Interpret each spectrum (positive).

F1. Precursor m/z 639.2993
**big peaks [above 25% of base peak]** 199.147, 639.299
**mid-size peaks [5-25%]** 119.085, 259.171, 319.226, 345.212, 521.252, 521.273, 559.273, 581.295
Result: Best ion formula, uncertain: C30H48NaO13+. This scan alone may not settle the call. Elutes at 317 s.

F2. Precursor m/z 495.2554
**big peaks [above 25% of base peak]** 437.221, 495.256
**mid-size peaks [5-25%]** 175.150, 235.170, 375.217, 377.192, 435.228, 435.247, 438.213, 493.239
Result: Best ion formula, uncertain: C24H40NaO9+. This scan alone may not settle the call. Elutes at 318 s.

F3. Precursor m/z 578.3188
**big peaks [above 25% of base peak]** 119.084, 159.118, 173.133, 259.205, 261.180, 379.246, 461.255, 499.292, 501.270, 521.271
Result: Best ion formula, uncertain: C27H48NO12+. This scan alone may not settle the call. Elutes at 327 s.

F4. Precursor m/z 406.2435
**big peaks [above 25% of base peak]** 149.131 [C11H17+], 329.197
**mid-size peaks [5-25%]** 93.069 [C7H9+], 107.085 [C8H11+], 121.101 [C9H13+], 122.105, 150.138, 268.201, 269.182, 330.198
Result: Likely formula C19H32O8 ([M+NH4]+, ion C19H36NO8+). Elutes at 314 s.

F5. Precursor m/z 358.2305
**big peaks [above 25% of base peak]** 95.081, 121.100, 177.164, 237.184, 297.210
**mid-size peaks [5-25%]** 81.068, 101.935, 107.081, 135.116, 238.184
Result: Small ions: 135.116 C10H15+, 107.081 C3H11N2O2+. Formula: undetermined. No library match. Elutes at 340 s.

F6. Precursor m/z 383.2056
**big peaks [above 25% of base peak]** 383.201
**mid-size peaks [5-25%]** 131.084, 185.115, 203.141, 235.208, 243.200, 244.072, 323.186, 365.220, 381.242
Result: Losses from the precursor: C6H12O6 to 203.141. Small ions: 131.084 C10H11+. Formula: undetermined. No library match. Elutes at 322 s.

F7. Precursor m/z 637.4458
**big peaks [above 25% of base peak]** 319.224 [C20H31O3+]
**mid-size peaks [5-25%]** 87.043 [C4H7O2+], 89.058, 166.091, 199.149, 273.211, 519.246, 557.294, 581.247, 635.404
Result: Best ion formula, uncertain: C40H61O6+. Elutes at 318 s.

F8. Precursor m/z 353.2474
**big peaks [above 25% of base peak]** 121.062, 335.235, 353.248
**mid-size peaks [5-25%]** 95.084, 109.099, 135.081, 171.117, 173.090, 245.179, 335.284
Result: Losses from the precursor: H2O to 335.235. Formula: undetermined. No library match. Elutes at 339 s.

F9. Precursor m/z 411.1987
**big peaks [above 25% of base peak]** 411.198 [C19H32NaO8+ (precursor)]
**mid-size peaks [5-25%]** 149.133 [C11H17+], 291.159 [C17H23O4+], 351.179 [C19H27O6+ loss of H5NaO2], 409.220
**small peaks [below 5%]** 93.068, 107.083, 150.135, 349.203, 352.178
Result: Best ion formula, uncertain: C19H32NaO8+. This scan alone may not settle the call. Elutes at 313 s.

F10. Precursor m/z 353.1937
**big peaks [above 25% of base peak]** 353.192 [C17H30NaO6+ (precursor)]
**mid-size peaks [5-25%]** 151.147 [C11H19+], 293.172 [C17H25O4+ loss of H5NaO2], 294.179, 351.215
**small peaks [below 5%]** 95.082, 109.098, 233.146, 323.763, 351.172
Result: Best ion formula, uncertain: C17H30NaO6+. This scan alone may not settle the call. Elutes at 332 s.

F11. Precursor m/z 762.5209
**big peaks [above 25% of base peak]** 199.169 [C12H23O2+], 762.524 [C36H76NO15+ (precursor)]
**mid-size peaks [5-25%]** 133.085 [C6H13O3+], 200.174, 393.236, 745.489 [C36H73O15+ loss of NH3], 746.504
**small peaks [below 5%]** 198.799, 411.249, 647.322
Result: Best ion formula, uncertain: C36H76NO15+. Elutes at 337 s.
Ranked candidates for C36H72O15 [M+NH4]+: CCCCCCCCCC(=O)OCCOCCOCCOCCOCCOCCOCCOCCOCCOCCOCCOCCOCCO (0.14); none of these (0.86)

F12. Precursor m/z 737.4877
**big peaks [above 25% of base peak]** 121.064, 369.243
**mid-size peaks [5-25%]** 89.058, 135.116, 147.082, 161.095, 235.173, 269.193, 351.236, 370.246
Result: Small ions: 135.116 C10H15+, 121.064 C8H9O+. Formula: undetermined. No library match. Elutes at 331 s.

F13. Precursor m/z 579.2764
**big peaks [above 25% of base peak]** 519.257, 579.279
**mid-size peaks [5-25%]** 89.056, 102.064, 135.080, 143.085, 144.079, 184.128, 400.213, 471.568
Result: Small ions: 143.085 C11H11+, 135.080 C9H11O+. Formula: undetermined. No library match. Elutes at 321 s.

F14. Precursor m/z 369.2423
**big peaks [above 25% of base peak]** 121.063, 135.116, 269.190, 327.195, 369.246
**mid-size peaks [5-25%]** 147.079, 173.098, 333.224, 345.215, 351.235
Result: Best ion formula, uncertain: C24H33O3+. This scan alone may not settle the call. Elutes at 329 s.

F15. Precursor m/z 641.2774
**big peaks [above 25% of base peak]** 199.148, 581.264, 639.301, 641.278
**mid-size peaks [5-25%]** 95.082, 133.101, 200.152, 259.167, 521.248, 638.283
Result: Small ions: 133.101 C10H13+. Formula: undetermined. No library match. Elutes at 313 s.

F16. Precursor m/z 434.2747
**big peaks [above 25% of base peak]** 121.101 [C9H13+], 177.164 [C13H21+], 237.182, 297.208 [C20H27NO+•], 298.214, 357.229
**mid-size peaks [5-25%]** 95.083, 178.166, 235.208, 393.252
Result: The ion is C21H40NO8+. This scan alone may not settle the call. Elutes at 340 s.

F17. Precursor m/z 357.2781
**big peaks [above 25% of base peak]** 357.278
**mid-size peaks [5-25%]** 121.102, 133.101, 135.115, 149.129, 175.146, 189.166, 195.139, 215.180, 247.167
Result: The ion is C24H37O2+. Elutes at 322 s.

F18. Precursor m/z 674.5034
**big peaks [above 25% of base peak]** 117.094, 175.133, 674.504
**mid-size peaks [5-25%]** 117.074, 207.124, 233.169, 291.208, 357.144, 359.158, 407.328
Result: The ion is C33H72NO12+. This scan alone may not settle the call. Elutes at 316 s.

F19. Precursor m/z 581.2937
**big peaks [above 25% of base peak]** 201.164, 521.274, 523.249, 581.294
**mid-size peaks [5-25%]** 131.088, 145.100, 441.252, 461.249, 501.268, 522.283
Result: Best ion formula, uncertain: C30H45O11+. This scan alone may not settle the call. Elutes at 328 s.

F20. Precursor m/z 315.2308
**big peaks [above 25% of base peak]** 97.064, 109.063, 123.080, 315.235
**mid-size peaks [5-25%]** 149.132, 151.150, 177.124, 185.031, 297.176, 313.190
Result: Small ions: 149.132 C11H17+, 123.080 C8H11O+. Formula: undetermined. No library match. Elutes at 329 s.

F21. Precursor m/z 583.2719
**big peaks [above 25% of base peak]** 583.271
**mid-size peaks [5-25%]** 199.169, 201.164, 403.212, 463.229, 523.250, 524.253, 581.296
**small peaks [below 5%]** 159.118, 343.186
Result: Best ion formula, uncertain: C27H44NaO12+. This scan alone may not settle the call. Elutes at 334 s.

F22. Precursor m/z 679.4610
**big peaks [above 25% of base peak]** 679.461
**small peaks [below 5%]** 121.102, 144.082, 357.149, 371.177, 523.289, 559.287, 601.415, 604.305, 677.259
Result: Best ion formula, uncertain: C33H68NaO12+. Another ion of the same compound would help confirm this. Elutes at 316 s.

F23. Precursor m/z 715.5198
**big peaks [above 25% of base peak]** 115.074 [C6H11O2+], 117.090 [C6H13O2+], 175.132 [C9H19O3+], 715.525 [C36H75O13+ (precursor)]
**mid-size peaks [5-25%]** 176.137, 233.176, 291.214 [C15H31O5+], 349.255, 371.160, 372.172
Result: [M+H]+ of C36H74O13, probably PPG (12), CC(O)COC(C)COC(C)COC(C)COC(C)COC(C)COC(C)COC(C)COC(C)COC(C)COC(C)COC(C)CO. Class: Organooxygen compounds. Elutes at 331 s.
Ranked candidates for C36H74O13 [M+H]+: PPG (12), CC(O)COC(C)COC(C)COC(C)COC(C)COC(C)COC(C)COC(C)COC(C)COC(C)COC(C)COC(C)CO (0.79); none of these (0.21)

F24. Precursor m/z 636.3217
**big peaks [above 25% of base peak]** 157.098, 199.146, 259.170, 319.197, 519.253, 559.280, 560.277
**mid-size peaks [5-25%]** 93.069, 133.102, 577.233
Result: Formula: undetermined. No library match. Elutes at 315 s.

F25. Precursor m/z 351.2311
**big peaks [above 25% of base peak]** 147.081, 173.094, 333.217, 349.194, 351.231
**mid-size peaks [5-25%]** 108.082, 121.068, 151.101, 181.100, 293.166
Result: Best ion formula, uncertain: C24H31O2+. Another ion of the same compound would help confirm this. Much of the strong signal is not assigned to this ion. Elutes at 330 s.

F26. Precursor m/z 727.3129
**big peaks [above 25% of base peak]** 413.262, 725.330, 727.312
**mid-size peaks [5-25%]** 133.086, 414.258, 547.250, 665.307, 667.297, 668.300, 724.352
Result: Best ion formula, uncertain: C33H52NaO16+. Another ion of the same compound would help confirm this. Elutes at 323 s.

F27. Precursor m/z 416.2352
**big peaks [above 25% of base peak]** 175.148 [C13H19+]
**mid-size peaks [5-25%]** 81.069, 103.050 [C3H7N2O2+], 105.068, 119.083, 133.100 [C10H13+], 145.102, 147.113, 176.152, 177.153
Result: Likely formula C23H33N3O2S ([M+H]+, ion C23H34N3O2S+). This scan alone may not settle the call. Elutes at 325 s.
Ranked candidates for C23H33N3O2S [M+H]+: Cc1cc(C(C)(C)C)cc(C)c1CN1CCN(c2ccc(S(N)(=O)=O)cc2)CC1 (0.11); none of these (0.89)

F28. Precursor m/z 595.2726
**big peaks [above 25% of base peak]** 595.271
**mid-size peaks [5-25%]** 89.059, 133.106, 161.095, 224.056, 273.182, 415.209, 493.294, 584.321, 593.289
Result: Best ion formula, uncertain: C28H44NaO12+. Elutes at 328 s.

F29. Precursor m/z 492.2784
**big peaks [above 25% of base peak]** 175.148 [C13H19+], 415.233
**mid-size peaks [5-25%]** 91.053, 119.085 [C9H11+], 133.101 [C10H13+], 147.117, 176.151, 355.209 [C19H31O6+], 413.252 [C22H37O7+ loss of CH5NO3], 416.240 [C21H36O8+•]
Result: Likely formula C23H38O10 ([M+NH4]+, ion C23H42NO10+). Class: Carboxylic acids and derivatives. Elutes at 325 s.
Ranked candidates for C23H38O10 [M+NH4]+: (4,6,7,9-tetraacetyloxy-5-propyldecan-2-yl) acetate, CCCC(C(CC(C)OC(C)=O)OC(C)=O)C(OC(C)=O)C(CC(C)OC(C)=O)OC(C)=O (0.09); CCCC(CC(CC(CC(CC(C)OC(C)=O)OC(C)=O)OC(C)=O)OC(C)=O)OC(C)=O (in silico) (0.05); none of these (0.86)

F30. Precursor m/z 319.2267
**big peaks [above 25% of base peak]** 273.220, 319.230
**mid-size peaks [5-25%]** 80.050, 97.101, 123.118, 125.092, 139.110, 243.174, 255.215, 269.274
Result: Losses from the precursor: CH2O2 to 273.220. Small ions: 97.101 C7H13+, 80.050 C5H6N+. Formula: undetermined. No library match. Elutes at 317 s.

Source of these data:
Organism: Homo sapiens
Acquired on: maXis
Preparation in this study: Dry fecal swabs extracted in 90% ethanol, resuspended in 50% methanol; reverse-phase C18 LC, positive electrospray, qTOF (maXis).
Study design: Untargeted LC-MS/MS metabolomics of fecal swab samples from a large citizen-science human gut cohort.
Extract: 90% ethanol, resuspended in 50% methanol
Clinical group: unhealthy (not otherwise specified)
Material: feces
Dataset: AmericanGut3K dataset
Tags: Fecal
Accession: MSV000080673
